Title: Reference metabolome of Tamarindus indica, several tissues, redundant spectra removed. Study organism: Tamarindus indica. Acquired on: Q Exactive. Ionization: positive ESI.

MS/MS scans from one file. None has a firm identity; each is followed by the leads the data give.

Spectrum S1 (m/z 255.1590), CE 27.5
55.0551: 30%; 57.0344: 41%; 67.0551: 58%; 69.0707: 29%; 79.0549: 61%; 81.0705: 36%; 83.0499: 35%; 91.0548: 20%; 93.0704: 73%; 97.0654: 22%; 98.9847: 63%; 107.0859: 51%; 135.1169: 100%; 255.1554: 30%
C14H23O4+; most likely C14H22O4 as [M+H]+. No structure assigned. Confidence 0.71.
Assigned peaks: 55.0551 C4H7+; 57.0344 C3H5O+; 67.0551 C5H7+; 69.0707 C5H9+; 79.0549 C6H7+; 81.0705 C6H9+; 83.0499 C5H7O+; 91.0548 C7H7+; 93.0704 C7H9+; 97.0654 C6H9O+; 107.0859 C8H11+; 135.1169 C10H15+

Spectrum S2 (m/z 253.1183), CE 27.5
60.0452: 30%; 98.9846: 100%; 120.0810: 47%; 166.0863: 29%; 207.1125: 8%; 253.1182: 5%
The ion is C12H17N2O4+. Class: Carboxylic acids and derivatives. Confidence 1.00.
Assigned peaks: 60.0452 C2H6NO+; 120.0810 C8H10N+; 166.0863 C9H12NO2+ loss of C3H5NO2; 207.1125 C11H15N2O2+ loss of CH2O2; 253.1182 C12H17N2O4+ (precursor)

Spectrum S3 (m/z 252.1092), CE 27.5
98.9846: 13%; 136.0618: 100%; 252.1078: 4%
C10H14N5O3+; most likely C10H13N5O3 as [M+H]+. No structure assigned. Confidence 0.87.
Assigned peaks: 136.0618 C5H6N5+; 252.1078 C10H14N5O3+ (precursor)
Ranked candidates for C10H13N5O3 [M+H]+: cordycepin, Nc1ncnc2c1ncn2C1OC(CO)CC1O (0.30); 5'-deoxyadenosine, CC1OC(n2cnc3c(N)ncnc32)C(O)C1O (0.04); Oxetanocin A, Nc1ncnc2c1ncn2C1OC(CO)C1CO (0.03); not listed (0.63)

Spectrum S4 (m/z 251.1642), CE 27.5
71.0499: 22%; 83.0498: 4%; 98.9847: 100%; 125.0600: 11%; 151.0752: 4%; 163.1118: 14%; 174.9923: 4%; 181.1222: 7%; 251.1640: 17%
C15H23O3+; most likely C15H22O3 as [M+H]+. No structure assigned. Much of the strong signal is not assigned to this ion.

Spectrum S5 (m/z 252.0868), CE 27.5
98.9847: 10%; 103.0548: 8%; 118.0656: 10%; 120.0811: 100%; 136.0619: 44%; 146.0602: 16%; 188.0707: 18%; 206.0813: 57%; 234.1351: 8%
Likely n-carboxyacetyl-d-phenylalanine, O=C(O)CC(=O)NC(Cc1ccccc1)C(=O)O (C12H13NO5, [M+H]+). Class: Carboxylic acids and derivatives. Confidence 0.73.
Assigned peaks: 103.0548 C8H7+; 118.0656 C8H8N+; 120.0811 C8H10N+ phenylalanine immonium; 146.0602 C9H8NO+; 188.0707 C11H10NO2+ loss of CH2O2 + H2O; 206.0813 C11H12NO3+ loss of CH2O2
Ranked candidates for C12H13NO5 [M+H]+: n-carboxyacetyl-d-phenylalanine, O=C(O)CC(=O)NC(Cc1ccccc1)C(=O)O (0.73); not listed (0.27)

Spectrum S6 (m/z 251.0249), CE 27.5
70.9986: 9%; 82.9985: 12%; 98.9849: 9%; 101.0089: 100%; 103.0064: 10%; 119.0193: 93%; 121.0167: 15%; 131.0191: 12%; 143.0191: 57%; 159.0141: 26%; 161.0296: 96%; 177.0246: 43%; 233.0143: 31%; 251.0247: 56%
Losses from the precursor: H2O to 233.0143, C2H2O3 to 177.0246. No confident formula. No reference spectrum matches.

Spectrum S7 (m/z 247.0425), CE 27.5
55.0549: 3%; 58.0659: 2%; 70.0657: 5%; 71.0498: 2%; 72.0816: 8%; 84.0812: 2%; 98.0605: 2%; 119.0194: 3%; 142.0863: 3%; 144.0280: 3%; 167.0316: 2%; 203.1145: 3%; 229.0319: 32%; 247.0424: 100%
Losses from the precursor: H2O to 229.0319. No confident formula. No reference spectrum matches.

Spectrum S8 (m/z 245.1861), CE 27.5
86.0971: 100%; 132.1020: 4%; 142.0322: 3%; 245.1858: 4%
[M+H]+ of C12H24N2O3; a weak lead is Leucylleucine, CC(C)CC(N)C(=O)NC(CC(C)C)C(=O)O or something close to it. Class: Carboxylic acids and derivatives. Confidence 0.53.
Assigned peaks: 86.0971 C5H12N+; 245.1858 C12H25N2O3+ (precursor)
Ranked candidates for C12H24N2O3 [M+H]+: Leucylleucine, CC(C)CC(N)C(=O)NC(CC(C)C)C(=O)O (0.53); H-Leu-Ile-OH, CCC(C)C(NC(=O)C(N)CC(C)C)C(=O)O (0.07); H-Ile-Leu-OH, CCC(C)C(N)C(=O)NC(CC(C)C)C(=O)O (0.04); not listed (0.36)

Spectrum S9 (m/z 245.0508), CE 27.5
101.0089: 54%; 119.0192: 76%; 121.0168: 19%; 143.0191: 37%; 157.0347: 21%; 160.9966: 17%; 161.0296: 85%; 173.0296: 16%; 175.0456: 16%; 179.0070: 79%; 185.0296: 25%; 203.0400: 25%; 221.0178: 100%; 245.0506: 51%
Losses from the precursor: C2H2O to 203.0400, C2H4O2 to 185.0296. No confident formula. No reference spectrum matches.

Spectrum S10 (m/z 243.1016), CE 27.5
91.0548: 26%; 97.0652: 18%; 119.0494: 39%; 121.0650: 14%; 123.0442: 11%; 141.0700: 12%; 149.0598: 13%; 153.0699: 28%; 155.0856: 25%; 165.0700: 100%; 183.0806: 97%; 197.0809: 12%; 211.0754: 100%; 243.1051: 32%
Losses from the precursor: CH4O to 211.0754, C2H4O2 to 183.0806. By mass alone: 155.0856 C12H11+, 141.0700 C11H9+, 123.0442 C7H7O2+, 121.0650 C8H9O+, 97.0652 C6H9O+, 91.0548 C7H7+. Possible markers: 91.0548 (benzyl or tropylium). No confident formula. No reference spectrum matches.

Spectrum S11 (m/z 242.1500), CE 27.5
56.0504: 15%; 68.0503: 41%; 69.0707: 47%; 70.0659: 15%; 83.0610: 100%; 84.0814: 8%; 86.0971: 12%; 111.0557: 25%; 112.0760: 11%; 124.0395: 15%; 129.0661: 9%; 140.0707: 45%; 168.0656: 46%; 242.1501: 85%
Best ion formula, uncertain: C11H20N3O3+. Confidence 0.81.
Assigned peaks: 56.0504 C3H6N+; 68.0503 C4H6N+; 69.0707 C5H9+; 70.0659 C4H8N+; 83.0610 C4H7N2+; 84.0814 C5H10N+; 86.0971 C5H12N+; 111.0557 C5H7N2O+; 112.0760 C6H10NO+; 124.0395 C6H6NO2+; 129.0661 C5H9N2O2+; 140.0707 C7H10NO2+; 168.0656 C8H10NO3+ loss of C3H10N2; 242.1501 C11H20N3O3+ (precursor)

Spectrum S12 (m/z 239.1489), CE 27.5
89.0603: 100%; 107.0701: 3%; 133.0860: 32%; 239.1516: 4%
Likely pentaethylene glycol, OCCOCCOCCOCCOCCO (C10H22O6, [M+H]+). Class: Organooxygen compounds. Confidence 0.83.
Assigned peaks: 89.0603 C4H9O2+; 133.0860 C6H13O3+; 239.1516 C10H23O6+ (precursor)
Ranked candidates for C10H22O6 [M+H]+: pentaethylene glycol, OCCOCCOCCOCCOCCO (0.83); not listed (0.17)

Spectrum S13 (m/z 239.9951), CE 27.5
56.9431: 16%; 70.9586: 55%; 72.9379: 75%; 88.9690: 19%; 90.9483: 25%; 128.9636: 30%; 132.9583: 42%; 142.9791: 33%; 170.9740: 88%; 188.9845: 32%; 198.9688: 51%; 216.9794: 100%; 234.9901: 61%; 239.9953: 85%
Likely inorganic or metal-containing ion. Confidence 0.80.

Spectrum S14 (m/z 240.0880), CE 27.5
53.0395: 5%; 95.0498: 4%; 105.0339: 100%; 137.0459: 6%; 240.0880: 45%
Likely N-(7H-purin-6-yl)benzamide, O=C(Nc1ncnc2nc[nH]c12)c1ccccc1 (C12H9N5O, [M+H]+). Confidence 0.71.
Assigned peaks: 53.0395 C4H5+; 95.0498 C6H7O+; 105.0339 C7H5O+ benzoyl; 137.0459 C5H5N4O+; 240.0880 C12H10N5O+ (precursor)
Ranked candidates for C12H9N5O [M+H]+: N-(7H-purin-6-yl)benzamide, O=C(Nc1ncnc2nc[nH]c12)c1ccccc1 (0.71); not listed (0.29)

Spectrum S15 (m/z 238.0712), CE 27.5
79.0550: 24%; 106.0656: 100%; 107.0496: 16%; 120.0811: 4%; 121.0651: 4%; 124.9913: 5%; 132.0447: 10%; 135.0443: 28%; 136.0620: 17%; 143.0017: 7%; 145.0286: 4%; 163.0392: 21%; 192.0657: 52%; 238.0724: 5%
Tentatively 3-[[carboxy(phenyl)methyl]amino]-3-oxopropanoic acid, O=C(O)CC(=O)NC(C(=O)O)c1ccccc1 (C11H11NO5, [M+H]+). Class: Carboxylic acids and derivatives. Confidence 0.69.
Assigned peaks: 79.0550 C6H7+; 106.0656 C7H8N+; 107.0496 C7H7O+; 120.0811 C8H10N+; 132.0447 C8H6NO+; 135.0443 C8H7O2+; 163.0392 C9H7O3+ loss of C2H5NO2; 192.0657 C10H10NO3+ loss of CH2O2; 238.0724 C11H12NO5+ (precursor)
Ranked candidates for C11H11NO5 [M+H]+: 3-[[carboxy(phenyl)methyl]amino]-3-oxopropanoic acid, O=C(O)CC(=O)NC(C(=O)O)c1ccccc1 (0.69); not listed (0.31)
